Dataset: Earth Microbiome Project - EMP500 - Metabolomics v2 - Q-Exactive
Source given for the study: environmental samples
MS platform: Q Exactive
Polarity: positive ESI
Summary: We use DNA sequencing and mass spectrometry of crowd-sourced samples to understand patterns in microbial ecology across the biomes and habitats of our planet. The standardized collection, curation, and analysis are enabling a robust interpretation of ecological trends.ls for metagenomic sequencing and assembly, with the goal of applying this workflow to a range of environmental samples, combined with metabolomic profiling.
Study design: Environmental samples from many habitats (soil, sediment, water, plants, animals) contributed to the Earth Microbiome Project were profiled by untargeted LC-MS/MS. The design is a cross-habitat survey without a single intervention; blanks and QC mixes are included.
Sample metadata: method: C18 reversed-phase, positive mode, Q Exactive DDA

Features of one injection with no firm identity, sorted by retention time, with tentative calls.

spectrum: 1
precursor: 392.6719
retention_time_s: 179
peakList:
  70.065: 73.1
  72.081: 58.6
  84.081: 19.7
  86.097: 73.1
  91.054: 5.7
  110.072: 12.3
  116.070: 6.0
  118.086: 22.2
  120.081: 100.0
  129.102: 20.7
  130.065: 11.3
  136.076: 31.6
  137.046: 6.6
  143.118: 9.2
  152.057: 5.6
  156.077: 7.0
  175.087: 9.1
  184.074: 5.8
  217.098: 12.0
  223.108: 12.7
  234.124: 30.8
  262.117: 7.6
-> Fragments with one fitting formula: 156.077 C6H10N3O2+, 143.118 C7H15N2O+, 137.046 C5H5N4O+, 136.076 C8H10NO+, 130.065 C9H8N+, 129.102 C6H13N2O+, 120.081 C8H10N+, 118.086 C5H12NO2+, 116.070 C5H10NO2+, 110.072 C5H8N3+, 91.054 C7H7+, 86.097 C5H12N+, 84.081 C5H10N+, 72.081 C4H10N+, 70.065 C4H8N+.

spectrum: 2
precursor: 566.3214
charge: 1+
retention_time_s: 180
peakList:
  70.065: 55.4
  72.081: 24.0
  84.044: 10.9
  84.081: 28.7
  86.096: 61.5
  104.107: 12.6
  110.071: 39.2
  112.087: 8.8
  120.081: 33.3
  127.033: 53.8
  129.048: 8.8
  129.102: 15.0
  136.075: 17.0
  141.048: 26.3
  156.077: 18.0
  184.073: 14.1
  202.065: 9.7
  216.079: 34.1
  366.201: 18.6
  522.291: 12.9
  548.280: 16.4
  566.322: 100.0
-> Fragments with one fitting formula: 156.077 C6H10N3O2+, 136.075 C8H10NO+, 129.102 C6H13N2O+, 120.081 C8H10N+, 112.087 C5H10N3+, 110.071 C5H8N3+, 104.107 C5H14NO+, 86.096 C5H12N+, 84.081 C5H10N+, 84.044 C4H6NO+, 72.081 C4H10N+, 70.065 C4H8N+.

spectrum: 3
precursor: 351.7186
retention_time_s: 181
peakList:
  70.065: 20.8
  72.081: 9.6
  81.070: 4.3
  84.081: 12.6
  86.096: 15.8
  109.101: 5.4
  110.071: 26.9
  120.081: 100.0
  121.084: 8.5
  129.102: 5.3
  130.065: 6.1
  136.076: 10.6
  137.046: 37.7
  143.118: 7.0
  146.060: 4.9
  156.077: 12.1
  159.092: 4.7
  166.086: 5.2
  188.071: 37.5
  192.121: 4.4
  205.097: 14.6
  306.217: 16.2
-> Fragments with one fitting formula: 143.118 C7H15N2O+, 137.046 C5H5N4O+, 136.076 C8H10NO+, 130.065 C9H8N+, 129.102 C6H13N2O+, 120.081 C8H10N+, 110.071 C5H8N3+, 109.101 C8H13+, 86.096 C5H12N+, 84.081 C5H10N+, 72.081 C4H10N+, 70.065 C4H8N+.

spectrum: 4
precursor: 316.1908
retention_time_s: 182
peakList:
  70.065: 100.0  # C4H8N+
  81.070: 3.1
  84.081: 3.6
  85.029: 2.7
  86.096: 14.1  # C5H12N+
  95.086: 7.8  # C7H11+
  99.080: 6.7  # C6H11O+
  113.096: 6.7  # C7H13O+
  125.071: 3.4
  128.070: 9.0  # C6H10NO2+
  130.086: 14.6  # C6H12NO2+
  132.081: 4.2  # C9H10N+
  146.117: 4.0
  159.092: 15.3
  160.076: 7.8  # C10H10NO+
  170.060: 14.9  # C11H8NO+
  202.086: 45.1  # C12H12NO2+
  219.113: 29.6
  242.118: 4.4  # C15H16NO2+ loss of C4H10O
  270.206: 4.5
  299.139: 5.2
  316.191: 36.5  # precursor
-> C19H26NO3+; most likely C19H25NO3 as [M+H]+. No structure assigned. Confidence 0.71.

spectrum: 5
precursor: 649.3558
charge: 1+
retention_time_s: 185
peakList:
  70.065: 100.0  # C4H8N+
  72.081: 11.4  # C4H10N+
  84.081: 8.7  # C5H10N+
  86.096: 39.3  # C5H12N+
  104.107: 14.3  # C5H14NO+
  110.071: 3.8
  120.081: 6.2  # C8H10N+
  129.102: 9.6  # C6H13N2O+
  136.076: 99.0  # C8H10NO+
  159.092: 5.3  # C10H11N2+
  183.149: 82.1  # C10H19N2O+
  184.073: 25.8  # C9H12O4+•
  185.077: 4.7
  193.097: 4.5  # C10H13N2O2+
  211.144: 71.8  # C11H19N2O2+
  229.155: 20.3  # C11H21N2O3+
  231.171: 18.8  # C11H23N2O3+
  233.128: 6.0  # C13H17N2O2+
  261.125: 5.1
  304.129: 8.2  # C15H18N3O4+
  328.223: 86.5  # C16H30N3O4+
  491.284: 5.3
-> C31H49N6O9+; most likely C31H48N6O9 as [M+H]+. No structure assigned. Confidence 0.80.

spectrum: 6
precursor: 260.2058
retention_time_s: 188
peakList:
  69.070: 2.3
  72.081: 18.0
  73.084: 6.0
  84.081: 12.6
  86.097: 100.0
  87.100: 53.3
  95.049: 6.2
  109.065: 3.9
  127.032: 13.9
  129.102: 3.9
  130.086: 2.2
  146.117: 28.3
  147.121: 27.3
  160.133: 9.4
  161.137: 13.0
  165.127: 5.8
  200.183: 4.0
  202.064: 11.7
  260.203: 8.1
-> Fragments with one fitting formula: 86.097 C5H12N+, 84.081 C5H10N+, 72.081 C4H10N+.

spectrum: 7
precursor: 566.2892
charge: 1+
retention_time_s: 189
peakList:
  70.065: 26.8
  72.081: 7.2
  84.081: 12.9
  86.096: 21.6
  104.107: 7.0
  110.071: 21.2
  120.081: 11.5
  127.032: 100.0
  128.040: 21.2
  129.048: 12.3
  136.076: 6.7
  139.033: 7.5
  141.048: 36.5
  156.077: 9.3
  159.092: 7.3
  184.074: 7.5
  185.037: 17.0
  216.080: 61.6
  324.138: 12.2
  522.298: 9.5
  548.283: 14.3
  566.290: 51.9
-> Candidate ion formulas, none certain: C28H44N3O7S+ (96% of fragment height). Top candidate: [M+H]+ of C28H43N3O7S. Assuming C28H44N3O7S+: main product ions: 522.298 C27H44N3O5S+, 324.138 C15H22N3O3S+, 185.037 C7H9N2O2S+, 159.092 C10H11N2+, 156.077 C6H10N3O2+, 141.048 C6H9N2S+, 139.033 C6H7N2S+, 136.076 C8H10NO+, 129.048 C5H9N2S+, 127.032 C5H7N2S+, 120.081 C8H10N+, 110.071 C5H8N3+, 104.107 C5H14NO+, 86.096 C5H12N+, 84.081 C5H10N+, 72.081 C4H10N+, 70.065 C4H8N+.

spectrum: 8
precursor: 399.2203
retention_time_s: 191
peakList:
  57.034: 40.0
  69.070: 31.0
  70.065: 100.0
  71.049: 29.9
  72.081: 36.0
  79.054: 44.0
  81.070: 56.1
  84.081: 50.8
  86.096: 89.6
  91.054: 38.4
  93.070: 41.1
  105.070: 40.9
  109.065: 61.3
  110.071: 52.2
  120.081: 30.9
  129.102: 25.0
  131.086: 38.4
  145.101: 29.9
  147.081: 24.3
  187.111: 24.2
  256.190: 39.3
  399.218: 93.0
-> Fragments with one fitting formula: 145.101 C11H13+, 131.086 C10H11+, 129.102 C6H13N2O+, 120.081 C8H10N+, 110.071 C5H8N3+, 109.065 C7H9O+, 105.070 C8H9+, 93.070 C7H9+, 91.054 C7H7+, 86.096 C5H12N+, 84.081 C5H10N+, 81.070 C6H9+, 79.054 C6H7+, 72.081 C4H10N+, 71.049 C4H7O+, 70.065 C4H8N+, 69.070 C5H9+, 57.034 C3H5O+.

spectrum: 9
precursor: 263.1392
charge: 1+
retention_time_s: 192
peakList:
  70.065: 100.0  # C4H8N+
  84.081: 2.6
  86.096: 11.5  # C5H12N+
  116.071: 8.0  # C5H10NO2+
  120.081: 12.4  # C8H10N+
  137.046: 6.7
  263.141: 12.7  # precursor
-> [M+H]+ of C14H18N2O3; probably Prolylyphenylalanine, O=C(O)C(Cc1ccccc1)NC(=O)C1CCCN1 or a near isomer. Confidence 0.90.
Possible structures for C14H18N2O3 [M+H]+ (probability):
37% Prolylyphenylalanine, O=C(O)C(Cc1ccccc1)NC(=O)C1CCCN1
63% other

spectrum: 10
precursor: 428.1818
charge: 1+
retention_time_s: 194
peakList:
  70.029: 2.2
  70.065: 7.4  # C4H8N+
  72.081: 4.3  # C4H10N+
  84.081: 5.6  # C5H10N+
  86.097: 10.6  # C5H12N+
  88.039: 4.5  # C3H6NO2+
  104.107: 5.8  # C5H14NO+
  110.071: 4.1  # C5H8N3+
  118.086: 3.3
  120.081: 76.7  # C8H10N+
  129.102: 5.7  # C6H13N2O+
  130.065: 11.4  # C9H8N+
  166.086: 16.0  # C9H12NO2+
  172.076: 4.8  # C11H10NO+
  175.087: 20.6  # C10H11N2O+
  184.073: 2.4
  190.086: 7.4  # C11H12NO2+
  217.097: 9.5  # C12H13N2O2+
  218.081: 2.8
  235.108: 100.0  # C12H15N2O3+
  263.103: 9.2  # C13H15N2O4+
-> [M+H]+ of C22H25N3O6; probably Asp-Phe-Phe, NC(CC(=O)O)C(=O)NC(Cc1ccccc1)C(=O)NC(Cc1ccccc1)C(=O)O or a near isomer. Likely class: Polypeptides. Confidence 0.74.
Possible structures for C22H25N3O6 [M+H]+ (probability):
74% Asp-Phe-Phe, NC(CC(=O)O)C(=O)NC(Cc1ccccc1)C(=O)NC(Cc1ccccc1)C(=O)O
26% other

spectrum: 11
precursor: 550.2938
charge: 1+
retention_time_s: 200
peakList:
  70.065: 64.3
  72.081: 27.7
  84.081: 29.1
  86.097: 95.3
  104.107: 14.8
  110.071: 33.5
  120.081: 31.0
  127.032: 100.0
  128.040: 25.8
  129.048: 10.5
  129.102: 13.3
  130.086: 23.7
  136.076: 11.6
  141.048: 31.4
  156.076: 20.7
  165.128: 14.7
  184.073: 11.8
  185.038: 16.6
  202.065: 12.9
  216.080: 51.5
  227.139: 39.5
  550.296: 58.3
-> Fragments with one fitting formula: 165.128 C11H17O+, 156.076 C6H10N3O2+, 136.076 C8H10NO+, 130.086 C6H12NO2+, 129.102 C6H13N2O+, 120.081 C8H10N+, 110.071 C5H8N3+, 104.107 C5H14NO+, 86.097 C5H12N+, 84.081 C5H10N+, 72.081 C4H10N+, 70.065 C4H8N+. Candidate ion formulas, none certain: C28H44N3O6S+ (100% of fragment height).

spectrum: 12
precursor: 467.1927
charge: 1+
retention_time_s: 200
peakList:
  70.065: 64.6  # C4H8N+
  72.081: 7.1  # C4H10N+
  84.081: 8.6  # C5H10N+
  86.097: 25.7  # C5H12N+
  110.071: 7.5  # C5H8N3+
  116.071: 6.0  # C5H10NO2+
  120.081: 97.9  # C8H10N+
  127.087: 80.0  # C6H11N2O+
  130.065: 13.8  # C9H8N+
  137.046: 5.8  # C5H5N4O+
  146.060: 15.9  # C9H8NO+
  155.082: 66.4  # C7H11N2O2+
  159.092: 31.8  # C10H11N2+
  170.060: 5.6  # C11H8NO+
  175.087: 17.3  # C10H11N2O+
  188.071: 100.0  # C11H10NO2+
  205.097: 39.1  # C11H13N2O2+
  217.098: 5.5  # C12H13N2O2+
  217.133: 6.5  # C13H17N2O+
  235.108: 69.6  # C12H15N2O3+
  263.103: 5.6  # C13H15N2O4+
  302.150: 10.5  # C16H20N3O3+
-> C24H27N4O6+; most likely C24H26N4O6 as [M+H]+. No structure assigned. Confidence 0.80.
Possible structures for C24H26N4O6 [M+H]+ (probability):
22% NC(Cc1ccccc1)C(=O)NC(CC(=O)O)C(=O)NC(Cc1c[nH]c2ccccc12)C(=O)O
14% NC(CC(=O)O)C(=O)NC(Cc1ccccc1)C(=O)NC(Cc1c[nH]c2ccccc12)C(=O)O
64% other

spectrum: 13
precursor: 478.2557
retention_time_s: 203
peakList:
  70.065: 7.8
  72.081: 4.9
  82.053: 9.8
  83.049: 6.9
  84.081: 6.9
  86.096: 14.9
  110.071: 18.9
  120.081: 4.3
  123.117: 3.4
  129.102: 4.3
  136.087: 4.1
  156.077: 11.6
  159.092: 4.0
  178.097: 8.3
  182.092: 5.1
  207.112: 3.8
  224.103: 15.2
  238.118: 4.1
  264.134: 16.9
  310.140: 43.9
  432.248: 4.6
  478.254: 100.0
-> Fragments with one fitting formula: 159.092 C10H11N2+, 156.077 C6H10N3O2+, 136.087 C7H10N3+, 129.102 C6H13N2O+, 123.117 C9H15+, 120.081 C8H10N+, 110.071 C5H8N3+, 86.096 C5H12N+, 84.081 C5H10N+, 83.049 C5H7O+, 72.081 C4H10N+, 70.065 C4H8N+. Candidate ion formulas, none certain: C24H36N3O7+ (100% of fragment height).

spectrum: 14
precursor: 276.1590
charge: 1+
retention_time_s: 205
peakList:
  55.055: 5.9  # C4H7+
  67.054: 5.1  # C5H7+
  69.070: 9.3  # C5H9+
  70.066: 16.5  # C4H8N+
  72.081: 7.9  # C4H10N+
  79.055: 6.1  # C6H7+
  81.070: 6.6  # C6H9+
  84.081: 31.2  # C5H10N+
  86.097: 11.4  # C5H12N+
  95.049: 5.0  # C6H7O+
  105.070: 5.9  # C8H9+
  107.086: 5.0  # C8H11+
  110.072: 13.6
  120.081: 8.4  # C8H10N+
  127.032: 14.4
  129.102: 11.4
  130.065: 6.3  # C9H8N+
  137.046: 8.7
  166.050: 9.0  # C8H8NO3+
  167.058: 100.0  # C8H9NO3+•
  230.155: 9.6
  276.160: 68.8  # precursor
-> Best ion formula, uncertain: C16H22NO3+. Confidence 0.80.

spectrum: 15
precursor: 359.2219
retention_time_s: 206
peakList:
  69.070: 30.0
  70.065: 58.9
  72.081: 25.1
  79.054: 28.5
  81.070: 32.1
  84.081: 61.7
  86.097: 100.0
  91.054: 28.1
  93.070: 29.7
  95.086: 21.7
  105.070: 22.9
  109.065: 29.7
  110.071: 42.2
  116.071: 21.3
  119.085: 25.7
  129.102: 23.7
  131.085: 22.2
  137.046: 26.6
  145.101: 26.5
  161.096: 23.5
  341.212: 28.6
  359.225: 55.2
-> Mass differences fit H2O to 341.212. Fragments with one fitting formula: 145.101 C11H13+, 137.046 C5H5N4O+, 131.085 C10H11+, 129.102 C6H13N2O+, 119.085 C9H11+, 116.071 C5H10NO2+, 110.071 C5H8N3+, 109.065 C7H9O+, 105.070 C8H9+, 95.086 C7H11+, 93.070 C7H9+, 91.054 C7H7+, 86.097 C5H12N+, 84.081 C5H10N+, 81.070 C6H9+, 79.054 C6H7+, 72.081 C4H10N+, 70.065 C4H8N+, 69.070 C5H9+.

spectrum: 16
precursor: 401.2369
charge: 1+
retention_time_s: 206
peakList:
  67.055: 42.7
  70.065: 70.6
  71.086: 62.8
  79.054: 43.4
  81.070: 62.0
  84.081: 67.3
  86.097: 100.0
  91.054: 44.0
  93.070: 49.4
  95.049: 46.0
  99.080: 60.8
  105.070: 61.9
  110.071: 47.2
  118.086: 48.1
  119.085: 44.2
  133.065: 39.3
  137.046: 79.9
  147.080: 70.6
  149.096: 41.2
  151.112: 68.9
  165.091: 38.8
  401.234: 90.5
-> Fragments with one fitting formula: 165.091 C10H13O2+, 151.112 C10H15O+, 149.096 C10H13O+, 137.046 C5H5N4O+, 118.086 C5H12NO2+, 110.071 C5H8N3+, 105.070 C8H9+, 99.080 C6H11O+, 95.049 C6H7O+, 93.070 C7H9+, 91.054 C7H7+, 86.097 C5H12N+, 84.081 C5H10N+, 81.070 C6H9+, 79.054 C6H7+, 71.086 C5H11+, 70.065 C4H8N+, 67.055 C5H7+. Candidate ion formulas, none certain: C22H33N4OS+ (91% of fragment height).

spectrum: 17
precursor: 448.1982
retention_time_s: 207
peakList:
  70.065: 43.8  # C4H8N+
  72.081: 11.5  # C4H10N+
  84.081: 20.4  # C5H10N+
  85.040: 26.4  # C3H5N2O+
  86.097: 42.5  # C5H12N+
  110.071: 17.9  # C5H8N3+
  116.070: 11.0  # C5H10NO2+
  120.081: 19.0  # C8H10N+
  130.065: 13.0  # C9H8N+
  132.081: 83.3  # C9H10N+
  146.060: 15.3  # C9H8NO+
  159.092: 44.0  # C10H11N2+
  170.060: 10.9  # C11H8NO+
  184.073: 10.9
  187.087: 61.6  # C11H11N2O+
  188.071: 100.0  # C11H10NO2+
  199.087: 11.3  # C12H11N2O+
  205.097: 45.1  # C11H13N2O2+
  216.113: 65.2  # C12H14N3O+
  233.153: 12.3  # C15H21O2+
  244.108: 42.8  # C13H14N3O2+
  448.204: 10.6
-> [M+H]+ of C24H25N5O4; probably NCC(=O)NC(Cc1c[nH]c2ccccc12)C(=O)NC(Cc1c[nH]c2ccccc12)C(=O)O or a near isomer. Confidence 0.82.
Possible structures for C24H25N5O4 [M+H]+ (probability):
82% NCC(=O)NC(Cc1c[nH]c2ccccc12)C(=O)NC(Cc1c[nH]c2ccccc12)C(=O)O
18% other

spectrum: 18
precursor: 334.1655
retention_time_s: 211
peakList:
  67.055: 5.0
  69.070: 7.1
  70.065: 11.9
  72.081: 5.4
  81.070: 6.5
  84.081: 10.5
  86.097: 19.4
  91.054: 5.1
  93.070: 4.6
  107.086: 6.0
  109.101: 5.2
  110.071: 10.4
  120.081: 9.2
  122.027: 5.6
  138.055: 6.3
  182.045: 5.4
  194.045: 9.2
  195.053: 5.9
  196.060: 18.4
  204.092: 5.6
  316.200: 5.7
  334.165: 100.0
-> Candidate ion formulas, none certain: C18H24NO5+ (81% of fragment height). Assuming C18H24NO5+: peaks explained: 196.060 C9H10NO4+, 194.045 C9H8NO4+, 182.045 C8H8NO4+, 109.101 C8H13+, 107.086 C8H11+, 93.070 C7H9+, 91.054 C7H7+, 81.070 C6H9+, 69.070 C5H9+, 67.055 C5H7+.

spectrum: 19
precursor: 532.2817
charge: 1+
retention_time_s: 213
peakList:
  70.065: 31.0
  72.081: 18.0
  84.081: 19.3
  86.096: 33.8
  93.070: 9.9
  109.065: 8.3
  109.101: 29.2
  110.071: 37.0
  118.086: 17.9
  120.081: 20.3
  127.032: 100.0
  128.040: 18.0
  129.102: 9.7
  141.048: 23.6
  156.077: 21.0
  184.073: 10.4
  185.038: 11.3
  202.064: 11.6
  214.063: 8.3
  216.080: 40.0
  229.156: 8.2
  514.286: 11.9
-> Fragments with one fitting formula: 156.077 C6H10N3O2+, 129.102 C6H13N2O+, 120.081 C8H10N+, 118.086 C5H12NO2+, 110.071 C5H8N3+, 109.101 C8H13+, 109.065 C7H9O+, 93.070 C7H9+, 86.096 C5H12N+, 84.081 C5H10N+, 72.081 C4H10N+, 70.065 C4H8N+.

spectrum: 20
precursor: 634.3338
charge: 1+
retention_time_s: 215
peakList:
  60.081: 4.2  # C3H10N+
  70.065: 5.6  # C4H8N+
  84.081: 3.9
  86.096: 20.1  # C5H12N+
  104.107: 42.8  # C5H14NO+
  110.071: 2.9
  120.081: 2.3
  125.000: 5.8  # C2H6O4P+
  184.073: 100.0  # C5H15NO4P+
-> Best ion formula, uncertain: C30H53NO11P+. Confidence 0.79.

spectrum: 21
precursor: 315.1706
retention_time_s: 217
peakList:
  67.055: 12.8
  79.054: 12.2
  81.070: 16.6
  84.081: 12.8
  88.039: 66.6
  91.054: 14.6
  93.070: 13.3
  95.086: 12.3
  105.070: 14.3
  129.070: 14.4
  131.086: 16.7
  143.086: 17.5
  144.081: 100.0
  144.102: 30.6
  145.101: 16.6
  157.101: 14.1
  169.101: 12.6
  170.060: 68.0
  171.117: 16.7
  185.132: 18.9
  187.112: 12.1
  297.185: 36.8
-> Candidate ion formulas, none certain: C18H23N2O3+ (94% of fragment height). Top candidate: [M+H]+ of C18H22N2O3. Assuming C18H23N2O3+: peaks explained: 187.112 C13H15O+, 185.132 C14H17+, 171.117 C13H15+, 170.060 C11H8NO+, 169.101 C13H13+, 157.101 C12H13+, 145.101 C11H13+, 144.102 C7H14NO2+, 144.081 C10H10N+, 143.086 C11H11+, 131.086 C10H11+, 129.070 C10H9+, 105.070 C8H9+, 95.086 C7H11+, 93.070 C7H9+, 91.054 C7H7+, 88.039 C3H6NO2+, 84.081 C5H10N+, 81.070 C6H9+, 79.054 C6H7+, 67.055 C5H7+.

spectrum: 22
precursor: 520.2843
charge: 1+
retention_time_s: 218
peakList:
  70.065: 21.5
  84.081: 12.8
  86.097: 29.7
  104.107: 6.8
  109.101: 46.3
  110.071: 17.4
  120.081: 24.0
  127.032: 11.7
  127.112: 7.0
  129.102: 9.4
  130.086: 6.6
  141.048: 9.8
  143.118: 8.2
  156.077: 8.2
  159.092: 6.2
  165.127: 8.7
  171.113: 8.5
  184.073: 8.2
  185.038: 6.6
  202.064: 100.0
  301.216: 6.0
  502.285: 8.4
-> Fragments with one fitting formula: 171.113 C8H15N2O2+, 165.127 C11H17O+, 159.092 C10H11N2+, 156.077 C6H10N3O2+, 143.118 C7H15N2O+, 130.086 C6H12NO2+, 129.102 C6H13N2O+, 127.112 C8H15O+, 120.081 C8H10N+, 110.071 C5H8N3+, 109.101 C8H13+, 104.107 C5H14NO+, 86.097 C5H12N+, 84.081 C5H10N+, 70.065 C4H8N+. Candidate ion formulas, none certain: C27H42N3O5S+ (96% of fragment height).
